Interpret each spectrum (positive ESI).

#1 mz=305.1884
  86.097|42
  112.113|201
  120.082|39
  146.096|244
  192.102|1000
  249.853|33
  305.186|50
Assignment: Small ions: 112.113 C7H14N+. tR 1409 s.

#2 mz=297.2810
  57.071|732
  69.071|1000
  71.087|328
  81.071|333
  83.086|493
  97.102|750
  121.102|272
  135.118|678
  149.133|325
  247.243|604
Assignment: Small ions: 97.102 C7H13+, 83.086 C6H11+, 81.071 C6H9+, 71.087 C5H11+, 69.071 C5H9+, 57.071 C4H9+. tR 1422 s.

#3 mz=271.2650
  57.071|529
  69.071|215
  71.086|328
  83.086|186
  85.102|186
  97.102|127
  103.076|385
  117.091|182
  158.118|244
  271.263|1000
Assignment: Small ions: 97.102 C7H13+, 85.102 C6H13+, 83.086 C6H11+, 71.086 C5H11+, 69.071 C5H9+, 57.071 C4H9+. tR 1430 s.

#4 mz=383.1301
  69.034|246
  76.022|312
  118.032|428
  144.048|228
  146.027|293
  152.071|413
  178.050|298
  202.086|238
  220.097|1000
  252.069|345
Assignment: Unknown. tR 1427 s.

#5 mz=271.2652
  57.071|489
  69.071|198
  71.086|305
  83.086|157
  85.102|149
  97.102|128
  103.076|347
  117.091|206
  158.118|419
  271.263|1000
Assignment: Small ions: 97.102 C7H13+, 85.102 C6H13+, 83.086 C6H11+, 71.086 C5H11+, 69.071 C5H9+, 57.071 C4H9+. tR 1419 s.

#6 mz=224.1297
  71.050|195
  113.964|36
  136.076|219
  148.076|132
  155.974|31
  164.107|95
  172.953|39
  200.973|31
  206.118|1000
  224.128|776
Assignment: No annotation. tR 1429 s.

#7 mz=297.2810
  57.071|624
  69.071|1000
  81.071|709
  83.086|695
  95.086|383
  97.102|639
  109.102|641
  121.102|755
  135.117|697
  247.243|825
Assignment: Small ions: 109.102 C8H13+, 97.102 C7H13+, 95.086 C7H11+, 83.086 C6H11+, 81.071 C6H9+, 69.071 C5H9+, 57.071 C4H9+. tR 1416 s.

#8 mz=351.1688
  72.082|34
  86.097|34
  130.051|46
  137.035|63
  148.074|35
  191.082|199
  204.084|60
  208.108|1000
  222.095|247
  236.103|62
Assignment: No annotation. tR 1403 s.

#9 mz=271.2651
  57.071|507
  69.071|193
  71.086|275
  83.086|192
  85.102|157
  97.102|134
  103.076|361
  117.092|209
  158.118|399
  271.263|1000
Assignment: Small ions: 97.102 C7H13+, 85.102 C6H13+, 83.086 C6H11+, 71.086 C5H11+, 69.071 C5H9+, 57.071 C4H9+. tR 1428 s.

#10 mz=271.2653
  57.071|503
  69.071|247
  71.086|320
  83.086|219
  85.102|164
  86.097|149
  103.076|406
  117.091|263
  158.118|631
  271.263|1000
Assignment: Small ions: 85.102 C6H13+, 83.086 C6H11+, 71.086 C5H11+, 69.071 C5H9+, 57.071 C4H9+. tR 1425 s.

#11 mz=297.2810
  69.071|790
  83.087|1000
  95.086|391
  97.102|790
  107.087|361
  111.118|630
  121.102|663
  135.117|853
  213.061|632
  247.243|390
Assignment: Small ions: 111.118 C8H15+, 97.102 C7H13+, 95.086 C7H11+, 83.087 C6H11+, 69.071 C5H9+. tR 1427 s.

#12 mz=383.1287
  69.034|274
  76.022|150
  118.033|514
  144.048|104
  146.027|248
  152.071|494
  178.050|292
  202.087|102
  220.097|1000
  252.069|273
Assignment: No confident match or formula. tR 1431 s.

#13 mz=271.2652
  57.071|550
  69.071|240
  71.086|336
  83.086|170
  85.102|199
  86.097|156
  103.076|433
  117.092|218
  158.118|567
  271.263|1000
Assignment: Small ions: 85.102 C6H13+, 83.086 C6H11+, 71.086 C5H11+, 69.071 C5H9+, 57.071 C4H9+. tR 1427 s.

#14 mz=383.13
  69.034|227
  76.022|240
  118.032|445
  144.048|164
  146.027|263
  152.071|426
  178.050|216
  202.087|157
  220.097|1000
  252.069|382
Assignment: Unassigned. tR 1421 s.

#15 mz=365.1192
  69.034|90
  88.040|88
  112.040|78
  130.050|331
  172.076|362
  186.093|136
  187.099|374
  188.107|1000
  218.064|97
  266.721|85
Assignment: Small ions: 130.050 C5H8NO3+, 88.040 C3H6NO2+. tR 1427 s.

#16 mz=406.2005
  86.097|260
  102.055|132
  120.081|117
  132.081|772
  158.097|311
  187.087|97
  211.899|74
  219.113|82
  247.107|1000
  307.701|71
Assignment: Small ions: 102.055 C4H8NO2+, 86.097 C5H12N+. Commonly read as 86.097 (leucine or isoleucine immonium), though other structures fit. tR 1415 s.

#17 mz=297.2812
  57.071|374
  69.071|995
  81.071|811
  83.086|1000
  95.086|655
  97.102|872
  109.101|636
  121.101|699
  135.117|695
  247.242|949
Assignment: Small ions: 97.102 C7H13+, 95.086 C7H11+, 83.086 C6H11+, 81.071 C6H9+, 69.071 C5H9+, 57.071 C4H9+. tR 1410 s.

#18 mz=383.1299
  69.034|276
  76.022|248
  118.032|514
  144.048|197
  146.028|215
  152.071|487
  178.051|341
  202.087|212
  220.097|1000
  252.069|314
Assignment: Not annotated. tR 1430 s.

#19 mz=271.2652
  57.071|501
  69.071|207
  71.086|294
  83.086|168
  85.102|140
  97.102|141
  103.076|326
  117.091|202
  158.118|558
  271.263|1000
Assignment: Small ions: 97.102 C7H13+, 85.102 C6H13+, 83.086 C6H11+, 71.086 C5H11+, 69.071 C5H9+, 57.071 C4H9+. tR 1420 s.

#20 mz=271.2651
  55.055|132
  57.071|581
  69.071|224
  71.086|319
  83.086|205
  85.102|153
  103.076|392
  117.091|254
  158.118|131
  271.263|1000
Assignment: Small ions: 85.102 C6H13+, 83.086 C6H11+, 71.086 C5H11+, 69.071 C5H9+, 57.071 C4H9+, 55.055 C4H7+. tR 1414 s.

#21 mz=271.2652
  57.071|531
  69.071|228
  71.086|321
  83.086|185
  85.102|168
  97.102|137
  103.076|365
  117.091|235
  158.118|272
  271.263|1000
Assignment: Small ions: 97.102 C7H13+, 85.102 C6H13+, 83.086 C6H11+, 71.086 C5H11+, 69.071 C5H9+, 57.071 C4H9+. tR 1417 s.

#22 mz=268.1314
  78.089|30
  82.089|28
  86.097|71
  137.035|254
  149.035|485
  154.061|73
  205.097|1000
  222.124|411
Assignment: Small ions: 86.097 C5H12N+. tR 1421 s.

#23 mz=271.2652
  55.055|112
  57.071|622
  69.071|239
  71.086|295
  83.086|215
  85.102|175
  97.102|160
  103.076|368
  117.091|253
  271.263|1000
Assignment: Small ions: 97.102 C7H13+, 85.102 C6H13+, 83.086 C6H11+, 71.086 C5H11+, 69.071 C5H9+, 57.071 C4H9+, 55.055 C4H7+. tR 1413 s.

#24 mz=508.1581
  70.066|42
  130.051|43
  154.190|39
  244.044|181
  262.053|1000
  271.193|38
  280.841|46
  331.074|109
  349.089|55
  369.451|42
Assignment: Unassigned. tR 1416 s.

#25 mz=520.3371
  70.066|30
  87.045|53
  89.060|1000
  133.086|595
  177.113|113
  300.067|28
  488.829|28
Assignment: Small ions: 89.060 C4H9O2+, 87.045 C4H7O2+. Commonly read as 89.060 (polyethylene glycol unit), though other structures fit. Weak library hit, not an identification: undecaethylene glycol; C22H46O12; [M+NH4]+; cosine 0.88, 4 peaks. tR 1427 s.

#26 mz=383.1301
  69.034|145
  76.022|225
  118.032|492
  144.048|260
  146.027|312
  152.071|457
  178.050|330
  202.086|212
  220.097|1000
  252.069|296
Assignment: No confident match or formula. tR 1425 s.

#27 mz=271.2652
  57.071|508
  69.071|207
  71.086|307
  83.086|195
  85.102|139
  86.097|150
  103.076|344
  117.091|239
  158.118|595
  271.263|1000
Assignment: Small ions: 85.102 C6H13+, 83.086 C6H11+, 71.086 C5H11+, 69.071 C5H9+, 57.071 C4H9+. tR 1422 s.

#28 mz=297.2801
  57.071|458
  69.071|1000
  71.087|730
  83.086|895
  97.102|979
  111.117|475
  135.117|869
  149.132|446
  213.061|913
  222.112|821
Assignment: Small ions: 111.117 C8H15+, 97.102 C7H13+, 83.086 C6H11+, 71.087 C5H11+, 69.071 C5H9+, 57.071 C4H9+. tR 1432 s.

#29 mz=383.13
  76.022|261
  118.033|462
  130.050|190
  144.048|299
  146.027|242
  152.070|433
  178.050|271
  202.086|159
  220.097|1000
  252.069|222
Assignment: No confident match or formula. tR 1419 s.

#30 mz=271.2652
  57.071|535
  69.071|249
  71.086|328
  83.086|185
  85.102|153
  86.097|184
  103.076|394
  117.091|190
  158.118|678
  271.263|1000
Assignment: Small ions: 85.102 C6H13+, 83.086 C6H11+, 71.086 C5H11+, 69.071 C5H9+, 57.071 C4H9+. tR 1423 s.

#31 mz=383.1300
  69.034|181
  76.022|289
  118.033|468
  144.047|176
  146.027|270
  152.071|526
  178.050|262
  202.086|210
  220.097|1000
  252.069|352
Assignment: No annotation. tR 1422 s.

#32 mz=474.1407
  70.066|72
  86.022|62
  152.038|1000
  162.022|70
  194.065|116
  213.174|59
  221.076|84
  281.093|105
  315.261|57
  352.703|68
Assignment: Small ions: 86.022 C3H4NO2+, 70.066 C4H8N+. tR 1405 s.

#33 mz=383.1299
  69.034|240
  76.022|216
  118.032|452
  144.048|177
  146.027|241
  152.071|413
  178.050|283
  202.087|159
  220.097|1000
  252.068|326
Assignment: Unknown. tR 1428 s.

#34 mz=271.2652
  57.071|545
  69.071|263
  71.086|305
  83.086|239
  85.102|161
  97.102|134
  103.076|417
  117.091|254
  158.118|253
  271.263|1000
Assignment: Small ions: 97.102 C7H13+, 85.102 C6H13+, 83.086 C6H11+, 71.086 C5H11+, 69.071 C5H9+, 57.071 C4H9+. tR 1416 s.

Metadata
Sample origin: Streptomyces coelicolor
Acquired on: Diones UltiMate 3000
Preparation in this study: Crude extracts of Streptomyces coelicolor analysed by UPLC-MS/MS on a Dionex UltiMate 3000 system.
Study: Streptomyces data August 2019
